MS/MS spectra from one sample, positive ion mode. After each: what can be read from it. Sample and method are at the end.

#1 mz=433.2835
strong (>30%): 433.283 [C28H37N2O2+ precursor]
medium (5-30%): 188.107 [C12H14NO+] 202.122 [C13H16NO+] 203.117 [C12H15N2O+] 216.139 [C14H18NO+] 231.148 [C14H19N2O+] 333.158 [C21H21N2O2+] 375.205 [C24H27N2O2+ loss of C4H10] 377.220 [C24H29N2O2+ loss of C4H8] 417.252 [C27H33N2O2+ loss of CH4] 418.256
weak (<5%): 173.083 188.093 214.122 [C14H16NO+]
Result: [M+H]+ of C28H36N2O2, probably CCOc1ccc2c(c1)C(C)=CC(C)(C)N2c1cc(OCC)cc2c1NC(C)(C)C=C2C. Likely class: Quinolines and derivatives. Confidence 0.80. RT 542 s.
Structure candidates for C28H36N2O2 [M+H]+, most likely first: 0.80 CCOc1ccc2c(c1)C(C)=CC(C)(C)N2c1cc(OCC)cc2c1NC(C)(C)C=C2C; 0.20 not listed

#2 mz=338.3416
strong (>30%): 338.341 [C22H44NO+ precursor]
medium (5-30%): 72.081 [C4H10N+] 107.074
weak (<5%): 128.069
Result: Tentative composition C22H44NO+. Confidence 0.84. RT 578 s.

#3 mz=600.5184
strong (>30%): 55.054 [C4H7+] 67.054 [C5H7+] 69.070 [C5H9+] 81.070 [C6H9+] 83.085 [C6H11+] 95.085 [C7H11+] 97.101 [C7H13+] 109.101 [C8H13+] 133.101 [C10H13+] 217.195 [C16H25+] 235.205 [C16H27O+] 253.216 [C16H29O2+] 285.242 [C17H33O3+]
medium (5-30%): 135.116 [C10H15+]
Result: Likely formula C35H66O6 ([M+NH4]+, ion C35H70NO6+). Confidence 0.83. RT 541 s.

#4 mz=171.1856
strong (>30%): 72.044 89.071 100.112 [C6H14N+ loss of C4H9N]
medium (5-30%): 55.054 [C4H7+] 72.081 [C4H10N+ loss of C6H13N] 83.085 [C6H11+ loss of C4H12N2] 130.159 [C8H20N+ loss of C2H3N] 171.186 [C10H23N2+ precursor]
weak (<5%): 89.914 128.144 131.025 169.136
Result: Likely formula C10H22N2 ([M+H]+, ion C10H23N2+). Confidence 0.87. RT 585 s.

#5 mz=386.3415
strong (>30%): 105.070 [C8H9+] 386.341 [C26H44NO+ precursor]
medium (5-30%): 55.054 [C4H7+] 69.070 [C5H9+] 122.096 [C8H12N+]
weak (<5%): 79.054 [C6H7+] 81.070 93.070 95.085 97.101 103.054
Result: Tentatively the lipid FA 18:1 amide of phenethylamine (C26H43NO, [M+H]+). Confidence 0.52. RT 548 s.

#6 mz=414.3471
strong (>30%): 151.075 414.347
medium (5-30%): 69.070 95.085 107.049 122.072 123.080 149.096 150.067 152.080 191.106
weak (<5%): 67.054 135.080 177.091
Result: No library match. Candidate ion formulas, none certain: C26H44N3O+ (score 0.18, explains 95%). Fragments with one fitting formula: 69.070 C5H9+. RT 532 s.

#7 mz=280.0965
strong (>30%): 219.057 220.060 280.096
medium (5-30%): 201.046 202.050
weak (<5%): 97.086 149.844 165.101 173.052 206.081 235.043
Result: Likely calcium adduct ion: CaC11H18N3O3+. Confidence 0.67. RT 575 s.

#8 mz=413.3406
strong (>30%): 151.075 [C9H11O2+] 413.340 [C28H45O2+ precursor]
medium (5-30%): 55.054 [C4H7+] 57.070 [C4H9+] 69.070 [C5H9+] 81.070 [C6H9+] 83.085 [C6H11+] 95.085 [C7H11+] 97.101 [C7H13+] 149.096 [C10H13O+] 165.091 [C10H13O2+] 177.091 [C11H13O2+] 191.105 [C12H15O2+] 205.122 [C13H17O2+]
Result: [M+H]+ of C28H44O2; a weak lead is CC(C)=CCCC(C)CCCC(C)=CCCC1(C)CCc2cc(O)c(C)c(C)c2O1 or something close to it. Likely class: Prenol lipids. Confidence 0.52. RT 533 s.
Structure candidates for C28H44O2 [M+H]+, most likely first: 0.37 CC(C)=CCCC(C)CCCC(C)=CCCC1(C)CCc2cc(O)c(C)c(C)c2O1; 0.20 CC(=CCCC1(C)CCc2c(C)c(O)cc(C)c2O1)CCC=C(C)CCCC(C)C; 0.03 C=CC(C(C)CCC=C(C)CCCC(C)C)C1(C)CCc2c(C)c(O)cc(C)c2O1; 0.40 not listed

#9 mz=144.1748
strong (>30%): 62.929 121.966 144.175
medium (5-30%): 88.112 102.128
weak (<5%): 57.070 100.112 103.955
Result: Tentative composition C9H22N+. Much of the strong signal is not assigned to this ion. RT 559 s.

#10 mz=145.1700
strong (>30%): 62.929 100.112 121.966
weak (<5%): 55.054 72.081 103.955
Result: Likely formula C8H20N2 ([M+H]+, ion C8H21N2+). Much of the strong signal is not assigned to this ion. RT 575 s.

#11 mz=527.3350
strong (>30%): 91.054 [C7H7+] 105.070 [C8H9+] 133.101 [C10H13+]
medium (5-30%): 142.026 147.080 [C10H11O+] 512.332
weak (<5%): 55.054 67.054 69.070 70.065 81.070 153.091 489.699 523.891
Result: Likely formula C32H46O6 ([M+H]+, ion C32H47O6+). Confidence 0.76. RT 539 s.

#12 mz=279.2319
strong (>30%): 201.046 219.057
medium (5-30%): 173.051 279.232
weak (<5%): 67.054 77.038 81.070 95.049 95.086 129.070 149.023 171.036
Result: The ion is C18H31O2+. A better scan would help confirm this. RT 554 s.

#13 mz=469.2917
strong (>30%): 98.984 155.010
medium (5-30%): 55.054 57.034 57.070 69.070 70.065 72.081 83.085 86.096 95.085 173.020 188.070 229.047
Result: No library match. No confident formula. Fragments with one fitting formula: 86.096 C5H12N+, 83.085 C6H11+, 72.081 C4H10N+, 70.065 C4H8N+, 69.070 C5H9+, 57.070 C4H9+, 57.034 C3H5O+, 55.054 C4H7+. Possible markers: 70.065 (proline immonium). RT 530 s.

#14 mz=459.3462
strong (>30%): 165.091 [C10H13O2+]
medium (5-30%): 55.054 [C4H7+] 69.070 [C5H9+] 81.070 [C6H9+] 83.085 [C6H11+] 93.070 [C7H9+] 95.085 [C7H11+] 107.085 [C8H11+] 109.101 [C8H13+] 137.096 [C9H13O+] 149.096 [C10H13O+] 177.091 [C11H13O2+] 205.122 [C13H17O2+] 441.331
Result: Likely formula C29H46O4 ([M+H]+, ion C29H47O4+). Likely class: Prenol lipids. Confidence 0.71. RT 532 s.
Structure candidates for C29H46O4 [M+H]+, most likely first: 0.14 CC(=CCCC(C)CCCC(C)CCCC1(C)CCc2c(C)c(O)c(C)c(C)c2O1)C(=O)O (in silico); 0.10 Cc1c(C)c2c(c(C=O)c1O)CCC(C)(C(=O)CCC(C)CCCC(C)CCCC(C)C)O2; 0.76 not listed

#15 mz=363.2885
strong (>30%): 123.080 [C8H11O+] 179.142 [C12H19O+] 363.288 [C23H39O3+ precursor]
medium (5-30%): 55.054 [C4H7+] 67.054 [C5H7+] 69.070 [C5H9+] 81.070 [C6H9+] 93.070 [C7H9+] 95.085 [C7H11+] 109.065 [C7H9O+]
weak (<5%): 83.085 [C6H11+] 107.085 [C8H11+] 307.225 [C19H31O3+ loss of C4H8] 331.262 [C22H35O2+ loss of CH4O]
Result: [M+H]+ of C23H38O3; a weak lead is methyl 11-(3,4-dimethyl-5-pentylfuran-2-yl)undec-10-enoate, CCCCCc1oc(C=CCCCCCCCCC(=O)OC)c(C)c1C or something close to it. Likely class: Fatty Acyls. Confidence 0.57. RT 536 s.
Structure candidates for C23H38O3 [M+H]+, most likely first: 0.57 methyl 11-(3,4-dimethyl-5-pentylfuran-2-yl)undec-10-enoate, CCCCCc1oc(C=CCCCCCCCCC(=O)OC)c(C)c1C; 0.43 not listed

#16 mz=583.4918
strong (>30%): 55.054 [C4H7+] 67.054 [C5H7+] 69.070 [C5H9+] 81.070 [C6H9+] 83.085 [C6H11+] 95.085 [C7H11+] 97.101 [C7H13+] 109.101 [C8H13+] 121.101 [C9H13+] 135.116 [C10H15+] 217.194 [C16H25+] 235.205 [C16H27O+] 253.215 [C16H29O2+] 285.241 [C17H33O3+]
Result: Tentative composition C35H67O6+. Another ion of the same compound would help confirm this. Confidence 0.84. RT 541 s.

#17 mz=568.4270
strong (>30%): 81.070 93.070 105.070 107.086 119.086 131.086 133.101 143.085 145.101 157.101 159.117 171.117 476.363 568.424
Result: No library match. No confident formula. Fragments with one fitting formula: 159.117 C12H15+, 157.101 C12H13+, 145.101 C11H13+, 143.085 C11H11+, 133.101 C10H13+, 131.086 C10H11+, 119.086 C9H11+, 107.086 C8H11+, 105.070 C8H9+, 93.070 C7H9+, 81.070 C6H9+. RT 568 s.

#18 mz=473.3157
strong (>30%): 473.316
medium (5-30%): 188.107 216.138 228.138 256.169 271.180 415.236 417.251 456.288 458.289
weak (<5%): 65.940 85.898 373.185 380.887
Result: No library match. Candidate ion formulas, none certain: C26H41N4O4+ (score 0.14, explains 85%). Losses from the precursor: NH3 to 456.288, C4H8 to 417.251. RT 558 s.

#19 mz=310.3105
strong (>30%): 310.310 [C20H40NO+ precursor]
medium (5-30%): 72.044 [C3H6NO+] 72.081 [C4H10N+]
weak (<5%): 54.938 55.055 [C4H7+] 57.070 [C4H9+] 58.957 69.081 71.086 [C5H11+] 98.060 [C5H8NO+] 128.108 [C7H14NO+] 142.123 [C8H16NO+] 258.168
Result: Likely 1-Hexadecanoylpyrrolidine, CCCCCCCCCCCCCCCC(=O)N1CCCC1 or a close isomer (C20H39NO, [M+H]+). Likely class: Pyrrolidines. Confidence 0.72. RT 552 s.
Structure candidates for C20H39NO [M+H]+, most likely first: 0.72 1-Hexadecanoylpyrrolidine, CCCCCCCCCCCCCCCC(=O)N1CCCC1; 0.28 not listed

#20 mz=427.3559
strong (>30%): 69.070 [C5H9+] 165.091 [C10H13O2+]
medium (5-30%): 55.054 [C4H7+] 57.070 [C4H9+] 81.070 [C6H9+] 83.085 [C6H11+] 95.085 [C7H11+] 97.101 [C7H13+] 109.101 [C8H13+] 137.096 [C9H13O+] 149.096 [C10H13O+] 163.111 [C11H15O+] 205.122 [C13H17O2+] 427.356 [C29H47O2+ precursor]
Result: Likely formula C29H46O2 ([M+H]+, ion C29H47O2+). Likely class: Prenol lipids. Confidence 0.85. RT 544 s.
Structure candidates for C29H46O2 [M+H]+, most likely first: 0.49 CC(C)=CCCC(C)=CCCC(C)CCCC1(C)CCc2c(C)c(O)c(C)c(C)c2O1; 0.51 not listed

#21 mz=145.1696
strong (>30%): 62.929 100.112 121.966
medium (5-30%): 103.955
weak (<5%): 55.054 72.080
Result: Likely formula C8H20N2 ([M+H]+, ion C8H21N2+). Much of the strong signal is not assigned to this ion. RT 539 s.

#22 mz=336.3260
strong (>30%): 72.081 [C4H10N+] 98.060 [C5H8NO+] 336.325 [C22H42NO+ precursor]
medium (5-30%): 55.054 [C4H7+]
weak (<5%): 57.070 [C4H9+] 69.070 [C5H9+] 70.065 [C4H8N+] 71.086 [C5H11+] 97.101 [C7H13+] 126.091 [C7H12NO+] 140.107 [C8H14NO+] 154.123 [C9H16NO+] 182.154 [C11H20NO+] 233.782
Result: Likely formula C22H41NO ([M+H]+, ion C22H42NO+). Likely class: Pyrrolidines. Confidence 0.96. RT 551 s.

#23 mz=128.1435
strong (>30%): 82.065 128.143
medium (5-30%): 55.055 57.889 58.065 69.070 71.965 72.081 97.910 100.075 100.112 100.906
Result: The ion is C8H18N+. RT 563 s.

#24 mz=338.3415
strong (>30%): 57.070 [C4H9+] 338.341 [C22H44NO+ precursor]
medium (5-30%): 69.070 [C5H9+] 71.085 [C5H11+] 74.096 [C4H12N+] 78.992 81.070 [C6H9+] 83.085 [C6H11+] 88.112 [C5H14N+] 97.101 [C7H13+]
weak (<5%): 50.937
Result: Likely formula C22H43NO ([M+H]+, ion C22H44NO+). Confidence 0.79. RT 545 s.

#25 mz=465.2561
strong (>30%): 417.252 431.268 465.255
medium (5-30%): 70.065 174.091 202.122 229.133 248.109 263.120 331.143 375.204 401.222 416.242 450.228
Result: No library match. Candidate ion formulas, none certain: C28H37N2O2S+ (score 0.09, explains 96%). Losses from the precursor: H2S to 431.268, CH4S to 417.252. Fragments with one fitting formula: 70.065 C4H8N+. Possible markers: 70.065 (proline immonium). RT 533 s.

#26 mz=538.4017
strong (>30%): 142.026 [C2H9NO4P+] 258.185 [C17H24NO+] 400.284
medium (5-30%): 70.065 [C4H8N+] 109.101 [C8H13+] 147.117 [C11H15+] 228.137 242.154 372.253 397.382 [C29H49+] 408.224 418.361 475.288 510.292
Result: Likely formula C31H56NO4P ([M+H]+, ion C31H57NO4P+). A better scan would help confirm this. Confidence 0.76. RT 546 s.
Structure candidates, most likely first: 0.08 CCC(CCC(C)C1CCC2C3CC=C4CC(OP(=O)(O)OCCN)CCC4(C)C3CCC12C)C(C)C as [M+H]+; 0.04 C=COP(=O)(OCC)OC1CCC2(C)C(=CCC3C2CCC2(C)C(C(C)CCCC(C)C)CCC32)C1 as [M+NH4]+; 0.88 not listed

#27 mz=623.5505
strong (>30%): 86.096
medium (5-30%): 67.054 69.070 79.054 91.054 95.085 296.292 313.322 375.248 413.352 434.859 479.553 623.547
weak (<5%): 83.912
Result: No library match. Candidate ion formulas, none certain: C41H71N2O2+ (score 0.24, explains 79%). Fragments with one fitting formula: 95.085 C7H11+, 91.054 C7H7+, 86.096 C5H12N+, 79.054 C6H7+, 69.070 C5H9+, 67.054 C5H7+. Possible markers: 86.096 (leucine or isoleucine immonium). RT 591 s.

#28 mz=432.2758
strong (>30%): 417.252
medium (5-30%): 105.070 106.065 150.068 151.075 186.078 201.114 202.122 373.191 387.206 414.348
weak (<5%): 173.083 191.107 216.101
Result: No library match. Candidate ion formulas, none certain: C25H38NO5+ (score 0.45, explains 88%). Fragments with one fitting formula: 106.065 C7H8N+, 105.070 C8H9+. RT 544 s.

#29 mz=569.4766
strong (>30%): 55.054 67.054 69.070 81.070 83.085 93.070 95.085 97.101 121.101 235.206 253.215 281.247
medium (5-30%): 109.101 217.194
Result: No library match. No confident formula. Fragments with one fitting formula: 109.101 C8H13+, 97.101 C7H13+, 95.085 C7H11+, 83.085 C6H11+, 81.070 C6H9+, 69.070 C5H9+, 67.054 C5H7+, 55.054 C4H7+. RT 534 s.

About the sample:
Sample origin: Mus musculus
MS platform: Q Exactive
Material: feces
Method: Q Exactive
Strain: C57BL/6J
Title: Hyperglycemic Gut Antibiotic Resilience
Keywords: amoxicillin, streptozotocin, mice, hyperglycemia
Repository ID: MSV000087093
